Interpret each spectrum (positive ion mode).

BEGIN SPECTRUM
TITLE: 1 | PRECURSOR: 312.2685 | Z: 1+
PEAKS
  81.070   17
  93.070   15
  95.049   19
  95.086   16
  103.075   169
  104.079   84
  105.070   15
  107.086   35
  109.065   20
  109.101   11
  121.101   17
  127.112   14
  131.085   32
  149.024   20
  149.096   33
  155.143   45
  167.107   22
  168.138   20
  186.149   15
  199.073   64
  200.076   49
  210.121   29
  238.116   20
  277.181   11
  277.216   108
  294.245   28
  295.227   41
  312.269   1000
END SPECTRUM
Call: Small ions: 131.085 C10H11+, 121.101 C9H13+, 109.101 C8H13+, 109.065 C7H9O+, 107.086 C8H11+, 105.070 C8H9+, 103.075 C5H11O2+, 95.086 C7H11+, 95.049 C6H7O+, 93.070 C7H9+, 81.070 C6H9+. No formula scored well. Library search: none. Retention time: 559 s.

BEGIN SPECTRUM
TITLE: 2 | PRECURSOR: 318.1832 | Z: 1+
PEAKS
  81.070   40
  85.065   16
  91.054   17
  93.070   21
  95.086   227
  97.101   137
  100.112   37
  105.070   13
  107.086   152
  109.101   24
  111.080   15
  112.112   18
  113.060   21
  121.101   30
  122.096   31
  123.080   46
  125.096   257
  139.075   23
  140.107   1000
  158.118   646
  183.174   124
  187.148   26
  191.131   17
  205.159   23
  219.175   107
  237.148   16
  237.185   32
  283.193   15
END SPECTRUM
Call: Small ions: 158.118 C8H16NO2+, 140.107 C8H14NO+, 125.096 C8H13O+, 107.086 C8H11+, 97.101 C7H13+, 95.086 C7H11+. Ranked ion formulas (unconfirmed): C16H29ClNO3+ 0.14. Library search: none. Retention time: 543 s.

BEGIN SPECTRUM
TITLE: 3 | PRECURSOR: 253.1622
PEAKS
  81.070   56 C6H9+
  85.065   38 C5H9O+
  93.070   49 C7H9+
  95.049   120 C6H7O+
  95.086   67 C7H11+
  97.101   44 C7H13+
  105.070   47 C8H9+
  107.086   64 C8H11+
  109.101   48 C8H13+
  111.080   27 C7H11O+
  119.086   52 C9H11+
  121.101   74 C9H13+
  125.096   35 C8H13O+
  127.075   143
  133.101   58 C10H13+
  135.117   34 C10H15+
  147.117   51 C11H15+
  149.133   30 C11H17+
  159.117   41 C12H15+ (C3H10OS lost)
  161.133   43 C12H17+ (C3H8OS lost)
  175.148   60 C13H19+ (C2H6OS lost)
  177.127   41 C12H17O+ (C3H8S lost)
  189.164   39 C14H21+ (CH4OS lost)
  203.179   54 C15H23+ (H2OS lost)
  217.159   50 C15H21O+ (H4S lost)
  221.154   35
  235.169   90
  253.162   1000 C15H25OS+ (precursor)
END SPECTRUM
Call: Ion formula probably C15H25OS+. Another ion of the same compound would help confirm this. Confidence 0.83. Retention time: 558 s.

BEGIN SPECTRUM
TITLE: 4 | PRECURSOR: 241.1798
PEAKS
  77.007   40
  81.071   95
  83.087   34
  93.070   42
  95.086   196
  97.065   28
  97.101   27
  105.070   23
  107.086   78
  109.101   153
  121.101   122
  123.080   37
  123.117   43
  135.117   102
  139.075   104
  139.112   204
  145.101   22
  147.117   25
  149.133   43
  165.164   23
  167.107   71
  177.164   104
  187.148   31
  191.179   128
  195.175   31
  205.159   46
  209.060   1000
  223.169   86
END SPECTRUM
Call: C14H25O3+; most likely C14H24O3 as [M+H]+. No structure assigned. Retention time: 560 s.

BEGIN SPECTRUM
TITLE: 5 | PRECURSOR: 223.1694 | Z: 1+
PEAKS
  79.054   98 C6H7+
  81.070   234 C6H9+
  85.065   130 C5H9O+
  93.070   249 C7H9+
  95.086   610 C7H11+
  97.065   209 C6H9O+
  99.080   157 C6H11O+
  105.070   216 C8H9+
  107.086   362 C8H11+
  109.101   156 C8H13+
  111.080   152 C7H11O+
  119.086   129 C9H11+
  121.101   197 C9H13+
  123.080   148 C8H11O+
  131.086   233
  133.101   77 C10H13+ (C4H10O2 lost)
  145.101   360 C11H13+ (C3H10O2 lost)
  147.117   223 C11H15+ (C3H8O2 lost)
  149.023   1000
  149.096   84 C10H13O+ (C4H10O lost)
  159.117   149 C12H15+ (C2H8O2 lost)
  161.133   211 C12H17+ (C2H6O2 lost)
  163.112   90 C11H15O+ (C3H8O lost)
  163.148   89 C12H19+ (C2H4O2 lost)
  177.055   225
  187.148   789 C14H19+ (2 H2O lost)
  205.159   627 C14H21O+ (H2O lost)
  223.169   667 C14H23O2+ (precursor)
END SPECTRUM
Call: C14H23O2+; most likely C14H22O2 as [M+H]+. No structure assigned. Confidence 0.75. Retention time: 557 s.

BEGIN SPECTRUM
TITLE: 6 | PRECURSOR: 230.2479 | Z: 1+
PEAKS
  81.070   9
  83.086   11 C6H11+
  85.101   8
  90.091   8
  93.070   8
  95.086   30 C7H11+
  97.101   20 C7H13+
  100.039   111
  109.101   12 C8H13+
  110.105   12
  112.112   17 C7H14N+
  113.096   8
  118.050   24
  123.117   12 C9H15+
  124.120   10
  130.123   234 C7H16NO+
  137.133   62
  151.148   10
  155.143   9
  156.102   14
  174.112   21
  180.183   8
  195.138   11
  195.175   30
  212.164   12
  212.237   41 C14H30N+ (H2O lost)
  213.185   12
  230.248   1000 C14H32NO+ (precursor)
END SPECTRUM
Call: C14H32NO+; most likely C14H31NO as [M+H]+. No structure assigned. Confidence 0.83. Retention time: 555 s.

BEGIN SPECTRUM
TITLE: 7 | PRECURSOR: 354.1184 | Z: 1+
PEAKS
  79.054   75 C6H7+
  81.070   197 C6H9+
  91.054   56 C7H7+
  93.070   124 C7H9+
  95.049   89 C6H7O+
  95.086   306 C7H11+
  97.101   70 C7H13+
  103.075   1000 C5H11O2+
  104.079   388
  107.086   129 C8H11+
  109.101   130 C8H13+
  121.101   99 C9H13+
  131.086   75 C10H11+
  140.107   520 C8H14NO+
  149.132   63 C11H17+
  154.123   348 C9H16NO+
  158.118   303 C8H16NO2+
  163.148   53
  172.133   228
  173.133   151 C13H17+
  182.154   129
  200.165   71
  251.047   71
  252.050   174 C11H10NO6+
  301.217   76
  309.168   60
  319.191   58
  336.270   60
END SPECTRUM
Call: Ion formula probably C16H20NO8+. Confidence 0.53. Retention time: 556 s.

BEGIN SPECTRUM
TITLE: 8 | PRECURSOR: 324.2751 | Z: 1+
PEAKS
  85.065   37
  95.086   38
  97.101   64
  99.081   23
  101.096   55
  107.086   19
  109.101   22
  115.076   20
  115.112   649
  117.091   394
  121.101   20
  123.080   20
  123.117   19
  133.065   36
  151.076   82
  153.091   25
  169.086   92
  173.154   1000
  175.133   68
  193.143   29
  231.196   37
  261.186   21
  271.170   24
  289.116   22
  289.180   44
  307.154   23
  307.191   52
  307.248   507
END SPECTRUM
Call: Losses from the precursor: NH3 to 307.248. Small ions: 117.091 C6H13O2+, 115.112 C7H15O+, 101.096 C6H13O+, 97.101 C7H13+. No formula scored well. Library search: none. Retention time: 555 s.

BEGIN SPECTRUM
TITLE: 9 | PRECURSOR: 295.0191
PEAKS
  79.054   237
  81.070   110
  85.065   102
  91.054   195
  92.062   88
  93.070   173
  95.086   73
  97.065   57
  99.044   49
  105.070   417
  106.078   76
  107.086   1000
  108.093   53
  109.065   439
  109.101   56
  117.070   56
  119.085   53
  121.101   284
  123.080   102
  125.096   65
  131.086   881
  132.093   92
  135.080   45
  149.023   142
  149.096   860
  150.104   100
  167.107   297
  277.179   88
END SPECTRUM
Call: Small ions: 93.070 C7H9+, 91.054 C7H7+, 85.065 C5H9O+, 81.070 C6H9+, 79.054 C6H7+. No formula scored well. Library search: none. Retention time: 556 s.

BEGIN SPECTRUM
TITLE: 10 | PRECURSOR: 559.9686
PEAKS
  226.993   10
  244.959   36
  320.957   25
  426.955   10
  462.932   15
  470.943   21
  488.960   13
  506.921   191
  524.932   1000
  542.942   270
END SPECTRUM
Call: Reads as inorganic or metal-containing ion. Confidence 0.80. Retention time: 551 s.

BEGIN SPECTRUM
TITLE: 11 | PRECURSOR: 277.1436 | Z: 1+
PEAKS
  79.054   65 C6H7+
  91.054   72 C7H7+
  93.070   148 C7H9+
  95.086   61 C7H11+
  105.070   226 C8H9+
  107.086   228 C8H11+
  109.101   63 C8H13+
  121.101   129 C9H13+
  131.086   276 C10H11+
  132.094   58
  135.080   64 C9H11O+
  149.096   171 C10H13O+
  150.104   73
  157.050   77 C7H9O4+
  165.091   112 C10H13O2+
  171.138   1000
  189.091   136 C12H13O2+ (C4H8O2 lost)
  189.127   71 C13H17O+ (C3H4O3 lost)
  203.107   90 C13H15O2+ (C3H6O2 lost)
  213.128   70 C15H17O+ (CH2O2 + H2O lost)
  215.107   101 C14H15O2+ (C2H6O2 lost)
  217.122   122 C14H17O2+ (C2H4O2 lost)
  231.138   461 C15H19O2+ (CH2O2 lost)
  235.170   78
  241.123   153 C16H17O2+ (2 H2O lost)
  259.133   361 C16H19O3+ (H2O lost)
  259.170   109
  277.144   153 C16H21O4+ (precursor)
END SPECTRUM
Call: Composition C16H21O4+; not identified further. Confidence 1.00. Retention time: 552 s.

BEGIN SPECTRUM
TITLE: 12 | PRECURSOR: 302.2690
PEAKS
  81.070   71 C6H9+
  85.065   60 C5H9O+
  85.101   62 C6H13+
  93.070   32
  95.049   605 C6H7O+
  95.086   49 C7H11+
  97.065   32
  102.055   1000 C4H8NO2+
  107.085   40
  109.101   34
  116.071   123 C5H10NO2+
  119.086   45 C9H11+
  120.066   108 C4H10NO3+
  121.101   98 C9H13+
  127.075   987 C7H11O2+
  133.102   32
  137.132   35
  145.102   30
  161.133   39
  163.112   39
  165.128   48 C11H17O+
  185.132   40
  203.143   61
  203.180   65 C15H23+ (C2H13NO3 lost)
  221.154   195
  253.180   89
  267.196   77
  302.268   702 C17H36NO3+ (precursor)
END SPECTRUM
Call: Likely CCCCCCCCCCCCCNC(C(=O)O)C(C)O or a close isomer (C17H35NO3, [M+H]+). Confidence 0.77. Retention time: 544 s.
Possible structures for C17H35NO3 [M+H]+ (probability): CCCCCCCCCCCCCNC(C(=O)O)C(C)O (0.22) | none of these (0.78)

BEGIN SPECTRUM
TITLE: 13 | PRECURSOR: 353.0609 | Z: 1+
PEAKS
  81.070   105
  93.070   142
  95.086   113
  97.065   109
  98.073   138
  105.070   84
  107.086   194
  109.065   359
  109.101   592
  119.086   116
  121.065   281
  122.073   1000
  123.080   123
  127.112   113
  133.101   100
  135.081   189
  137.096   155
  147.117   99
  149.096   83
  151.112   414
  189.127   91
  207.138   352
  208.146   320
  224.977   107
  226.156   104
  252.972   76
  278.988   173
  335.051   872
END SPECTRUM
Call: Losses from the precursor: H2O to 335.051. Ranked ion formulas (unconfirmed): C10H19NaO10P+ 0.61; C14H18BrN4O2+ 0.36. If right, neutral C10H19O10P, [M+Na]+. Under C10H19NaO10P+: assigned ions: 335.051 C10H17NaO9P+, 278.988 C6H9NaO9P+, 252.972 C4H7NaO9P+, 224.977 C3H7NaO8P+, 149.096 C10H13O+, 137.096 C9H13O+, 135.081 C9H11O+, 133.101 C10H13+, 127.112 C8H15O+, 123.080 C8H11O+, 121.065 C8H9O+, 119.086 C9H11+, 109.101 C8H13+, 109.065 C7H9O+, 107.086 C8H11+, 105.070 C8H9+, 97.065 C6H9O+, 95.086 C7H11+, 93.070 C7H9+, 81.070 C6H9+. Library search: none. Retention time: 544 s.

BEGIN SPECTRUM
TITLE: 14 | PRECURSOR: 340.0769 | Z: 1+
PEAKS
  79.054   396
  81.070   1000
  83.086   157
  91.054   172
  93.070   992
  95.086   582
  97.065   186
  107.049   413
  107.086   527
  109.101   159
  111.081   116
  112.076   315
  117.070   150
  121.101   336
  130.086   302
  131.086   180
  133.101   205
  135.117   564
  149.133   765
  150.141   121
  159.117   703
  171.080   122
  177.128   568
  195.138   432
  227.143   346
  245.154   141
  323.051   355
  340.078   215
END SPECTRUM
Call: Losses from the precursor: NH3 to 323.051. Small ions: 135.117 C10H15+, 133.101 C10H13+, 131.086 C10H11+, 130.086 C6H12NO2+, 121.101 C9H13+, 117.070 C9H9+, 112.076 C6H10NO+, 111.081 C7H11O+, 109.101 C8H13+, 107.086 C8H11+, 107.049 C7H7O+, 97.065 C6H9O+, 95.086 C7H11+, 93.070 C7H9+, 91.054 C7H7+, 83.086 C6H11+, 81.070 C6H9+, 79.054 C6H7+. Ranked ion formulas (unconfirmed): C16H19ClNO3S+ 0.43. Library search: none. Retention time: 552 s.

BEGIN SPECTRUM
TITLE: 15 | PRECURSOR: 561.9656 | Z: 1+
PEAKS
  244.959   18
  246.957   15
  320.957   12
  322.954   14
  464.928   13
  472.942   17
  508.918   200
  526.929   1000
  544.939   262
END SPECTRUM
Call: Reads as inorganic or metal-containing ion. Confidence 0.80. Retention time: 551 s.

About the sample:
Source given for the study: environmental samples
Instrument: Q Exactive
Study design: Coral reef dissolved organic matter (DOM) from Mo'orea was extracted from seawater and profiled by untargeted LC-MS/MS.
Material: seawater DOM (PPL extract)
Setting: coral reef, Mo'orea
Method: Q Exactive LC-MS/MS, PPL extract
Dataset: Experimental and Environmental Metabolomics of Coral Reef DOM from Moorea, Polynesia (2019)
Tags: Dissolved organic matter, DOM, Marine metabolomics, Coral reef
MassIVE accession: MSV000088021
